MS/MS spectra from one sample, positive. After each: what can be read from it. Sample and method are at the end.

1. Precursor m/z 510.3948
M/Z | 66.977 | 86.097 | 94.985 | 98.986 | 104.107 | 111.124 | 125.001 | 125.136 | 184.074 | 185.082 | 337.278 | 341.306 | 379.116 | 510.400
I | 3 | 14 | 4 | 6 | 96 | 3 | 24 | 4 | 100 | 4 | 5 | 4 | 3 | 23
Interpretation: Likely the lipid LPC O-18:0 (C26H56NO6P, [M+H]+). It comes off at 7.7 min.
Fragment ions: 86.097 C5H12N+; 98.986 H4O4P+; 104.107 C5H14NO+; 125.001 C2H6O4P+; 341.306 C21H41O3+

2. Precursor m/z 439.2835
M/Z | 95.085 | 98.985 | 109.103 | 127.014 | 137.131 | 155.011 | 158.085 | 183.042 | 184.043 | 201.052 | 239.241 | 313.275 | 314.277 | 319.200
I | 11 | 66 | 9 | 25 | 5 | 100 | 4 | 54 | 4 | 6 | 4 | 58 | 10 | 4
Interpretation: [M+H]+ of C21H43O7P; a weak lead is CCCCCCCCCCCCCCCC(=O)OCC(O)COP(=O)(O)OCC or something close to it. It comes off at 7.7 min.
Fragment ions: 95.085 C7H11+; 98.985 H4O4P+; 109.103 C8H13+; 127.014 C2H8O4P+; 137.131 C10H17+; 201.052 C5H14O6P+; 313.275 C19H37O3+
Candidates for C21H43O7P [M+H]+, with the chance of each: CCCCCCCCCCCCCCCC(=O)OCC(O)COP(=O)(O)OCC 67%; CCCCCCCCCCCCCCCC(=O)OCC(O)COP(=O)(OC)OC 7%; other 26%

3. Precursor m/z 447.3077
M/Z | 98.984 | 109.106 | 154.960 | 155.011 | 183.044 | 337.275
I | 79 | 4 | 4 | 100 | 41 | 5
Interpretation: Tentative composition C25H44NaO5+. It comes off at 8.9 min.
Fragment ions: 337.275 C21H37O3+

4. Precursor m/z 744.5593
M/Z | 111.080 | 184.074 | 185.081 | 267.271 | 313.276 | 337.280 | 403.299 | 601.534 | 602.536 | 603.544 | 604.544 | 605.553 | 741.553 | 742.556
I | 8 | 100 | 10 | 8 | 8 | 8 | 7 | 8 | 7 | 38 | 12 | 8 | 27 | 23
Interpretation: Tentative composition C41H79NO8P+. Likely class: Glycerophospholipids. It comes off at 8.1 min.
Fragment ions: 111.080 C7H11O+; 185.081 C9H13O4+; 267.271 C18H35O+; 603.544 C36H76O4P+; 605.553 C39H73O4+

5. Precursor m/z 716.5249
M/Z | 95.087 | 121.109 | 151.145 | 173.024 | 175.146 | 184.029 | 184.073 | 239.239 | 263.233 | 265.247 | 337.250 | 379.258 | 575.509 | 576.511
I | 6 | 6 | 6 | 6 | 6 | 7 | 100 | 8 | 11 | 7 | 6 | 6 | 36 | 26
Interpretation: Tentative composition C39H75NO8P+. This scan alone may not settle the call. It comes off at 8.4 min.
Fragment ions: 95.087 C7H11+; 184.073 C5H15NO4P+; 239.239 C16H31O+; 575.509 C37H67O4+; 576.511 C33H71NO4P+

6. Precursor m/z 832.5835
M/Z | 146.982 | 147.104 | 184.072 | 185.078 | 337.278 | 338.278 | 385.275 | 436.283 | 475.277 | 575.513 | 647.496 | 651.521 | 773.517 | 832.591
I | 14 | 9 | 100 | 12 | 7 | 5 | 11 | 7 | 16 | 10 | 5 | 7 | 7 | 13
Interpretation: Likely the lipid PC 40:7 (C48H82NO8P, [M+H]+). It comes off at 8.5 min.
Fragment ions: 184.072 C5H15NO4P+; 338.278 C17H41NO3P+; 475.277 C24H44O7P+; 773.517 C45H74O8P+ (C3H9N lost); 832.591 C48H83NO8P+ (precursor)

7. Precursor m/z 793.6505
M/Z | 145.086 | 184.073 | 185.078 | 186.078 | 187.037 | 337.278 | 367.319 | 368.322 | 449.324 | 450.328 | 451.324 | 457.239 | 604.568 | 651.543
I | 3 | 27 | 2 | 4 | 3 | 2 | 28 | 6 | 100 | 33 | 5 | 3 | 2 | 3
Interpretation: Tentative composition C43H90N2O8P+. This scan alone may not settle the call. It comes off at 9.4 min.

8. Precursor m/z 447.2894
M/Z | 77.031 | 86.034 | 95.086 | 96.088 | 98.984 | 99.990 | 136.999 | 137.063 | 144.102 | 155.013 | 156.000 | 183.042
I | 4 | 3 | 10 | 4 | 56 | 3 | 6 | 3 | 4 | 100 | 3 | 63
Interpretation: Tentative composition C23H44O6P+. This scan alone may not settle the call. It comes off at 7.8 min.
Fragment ions: 95.086 C7H11+; 98.984 H4O4P+; 136.999 C3H6O4P+

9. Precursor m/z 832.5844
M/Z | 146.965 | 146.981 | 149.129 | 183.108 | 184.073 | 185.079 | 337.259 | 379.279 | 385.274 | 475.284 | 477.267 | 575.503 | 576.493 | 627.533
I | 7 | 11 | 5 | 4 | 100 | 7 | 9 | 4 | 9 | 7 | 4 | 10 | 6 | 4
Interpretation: Likely the lipid PC 40:7 (C48H82NO8P, [M+H]+). It comes off at 8.4 min.
Fragment ions: 184.073 C5H15NO4P+; 475.284 C24H44O7P+; 575.503 C37H67O4+

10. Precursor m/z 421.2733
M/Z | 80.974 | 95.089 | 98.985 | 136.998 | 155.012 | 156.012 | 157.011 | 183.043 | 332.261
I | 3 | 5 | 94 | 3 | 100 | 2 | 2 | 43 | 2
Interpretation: Tentative composition C21H42O6P+. It comes off at 7.6 min.

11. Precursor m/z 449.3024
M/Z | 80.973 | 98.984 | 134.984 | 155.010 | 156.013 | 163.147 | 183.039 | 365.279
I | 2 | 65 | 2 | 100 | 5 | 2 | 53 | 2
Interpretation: Tentative composition C23H46O6P+. Another ion of the same compound would help confirm this. It comes off at 8.8 min.
Fragment ions: 98.984 H4O4P+; 155.010 C3H8O5P+

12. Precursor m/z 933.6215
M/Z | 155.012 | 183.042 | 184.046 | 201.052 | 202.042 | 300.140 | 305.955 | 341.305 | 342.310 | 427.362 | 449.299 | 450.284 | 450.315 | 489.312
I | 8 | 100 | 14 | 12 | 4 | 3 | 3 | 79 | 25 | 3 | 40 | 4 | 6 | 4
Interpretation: Likely formula C23H47O7P ([2M+H]+, ion C46H95O14P2+). Another ion of the same compound would help confirm this. It comes off at 8.9 min.
Fragment ions: 201.052 C5H14O6P+; 341.305 C21H41O3+

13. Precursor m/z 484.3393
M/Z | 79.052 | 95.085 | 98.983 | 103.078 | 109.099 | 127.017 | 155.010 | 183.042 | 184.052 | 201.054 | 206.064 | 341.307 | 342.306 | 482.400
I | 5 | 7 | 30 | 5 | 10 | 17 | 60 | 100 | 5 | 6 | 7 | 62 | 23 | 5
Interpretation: Likely formula C23H47O7P ([M+NH4]+, ion C23H51NO7P+). Likely class: Glycerophospholipids. It comes off at 8.9 min.
Fragment ions: 79.052 C6H7+; 95.085 C7H11+; 98.983 H4O4P+; 155.010 C3H8O5P+; 341.307 C21H41O3+
Candidates for C23H47O7P [M+NH4]+, with the chance of each: CCCCCCCCCCCCCCCCCC(=O)OCC(O)COP(=O)(O)OCC (in silico) 20%; other 80%

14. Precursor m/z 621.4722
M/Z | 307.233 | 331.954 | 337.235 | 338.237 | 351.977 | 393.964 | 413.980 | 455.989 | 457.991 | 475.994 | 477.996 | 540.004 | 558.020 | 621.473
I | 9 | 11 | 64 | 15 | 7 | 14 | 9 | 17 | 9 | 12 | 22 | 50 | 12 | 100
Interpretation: Tentative composition C35H66NaO7+. This scan alone may not settle the call. It comes off at 8.4 min.

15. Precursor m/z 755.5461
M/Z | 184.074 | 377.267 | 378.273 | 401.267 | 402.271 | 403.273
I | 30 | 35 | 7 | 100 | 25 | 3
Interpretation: Candidate ion formulas, none certain: C46H75O8+ (score 0.16, explains 100%). It comes off at 7.8 min.

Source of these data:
Source: Mus musculus
MS platform: maXis
Treatment: gavage of Glycocholic acid
Material: jejunum
Method: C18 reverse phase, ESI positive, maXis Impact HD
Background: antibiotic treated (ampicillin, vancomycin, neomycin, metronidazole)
Extract: methanol-water (7:3)
Health: healthy
Project: Antibiotic Mice All Tissue
